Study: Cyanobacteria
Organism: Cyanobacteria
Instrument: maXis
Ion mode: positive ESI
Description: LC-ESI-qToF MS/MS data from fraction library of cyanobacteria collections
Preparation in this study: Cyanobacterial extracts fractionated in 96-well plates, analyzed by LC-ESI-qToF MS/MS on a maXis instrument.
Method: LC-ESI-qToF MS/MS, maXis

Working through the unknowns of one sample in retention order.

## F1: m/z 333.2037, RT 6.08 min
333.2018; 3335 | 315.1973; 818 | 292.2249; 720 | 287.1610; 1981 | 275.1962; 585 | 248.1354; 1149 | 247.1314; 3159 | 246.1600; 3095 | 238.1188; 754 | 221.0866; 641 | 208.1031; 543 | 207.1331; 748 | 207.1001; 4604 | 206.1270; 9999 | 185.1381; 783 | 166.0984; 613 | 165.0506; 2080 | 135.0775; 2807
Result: Losses from the precursor: C2H6O to 287.1610. Best ion formula, uncertain: C18H30NaO4+. This scan alone may not settle the call. Estimated probability 0.75.

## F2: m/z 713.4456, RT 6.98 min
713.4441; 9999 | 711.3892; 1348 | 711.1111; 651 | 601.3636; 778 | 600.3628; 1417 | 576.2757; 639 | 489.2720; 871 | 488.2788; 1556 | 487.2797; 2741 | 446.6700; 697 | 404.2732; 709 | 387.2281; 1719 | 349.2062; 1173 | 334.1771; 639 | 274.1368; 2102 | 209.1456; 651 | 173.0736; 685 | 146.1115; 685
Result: Ion C37H62N4NaO8+, likely [M+Na]+ of C37H62N4O8; structure open. This scan alone may not settle the call. Estimated probability 0.76.
Possible structures for C37H62N4O8 [M+Na]+ (probability): Veraguamide G, C=CCCCC1OC(=O)C(C(C)C)N(C)C(=O)C2CCCN2C(=O)C(C(C)CC)OC(=O)C(C(C)C)N(C)C(=O)C(C(C)C)N=C(O)C1C 0.23 | C=CCCCCC1OC(=O)C(C(C)C)N(C)C(=O)C2CCCN2C(=O)C(C(C)CC)OC(=O)C(C(C)C)NC(=O)C(C(C)C)NC(=O)C1C (in silico) 0.03 | not listed 0.74

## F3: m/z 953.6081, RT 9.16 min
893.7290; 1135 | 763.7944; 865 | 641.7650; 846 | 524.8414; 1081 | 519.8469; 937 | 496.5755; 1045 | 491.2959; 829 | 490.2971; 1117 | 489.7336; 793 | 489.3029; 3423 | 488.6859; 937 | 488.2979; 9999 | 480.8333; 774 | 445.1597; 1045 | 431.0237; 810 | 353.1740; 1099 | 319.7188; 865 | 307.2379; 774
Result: Best ion formula, uncertain: C52H86N2NaO12+. Estimated probability 0.81.

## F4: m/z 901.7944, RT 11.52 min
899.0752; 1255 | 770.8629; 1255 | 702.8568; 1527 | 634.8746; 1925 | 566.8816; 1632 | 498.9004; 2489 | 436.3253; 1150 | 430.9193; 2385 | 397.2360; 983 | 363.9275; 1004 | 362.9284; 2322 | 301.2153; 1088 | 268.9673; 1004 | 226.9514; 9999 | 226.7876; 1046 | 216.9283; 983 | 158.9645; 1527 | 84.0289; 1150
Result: Best ion formula, uncertain: C56H105N2O6+. This ion alone may not settle the call. Some main peaks are unassigned, so the spectrum may be mixed.
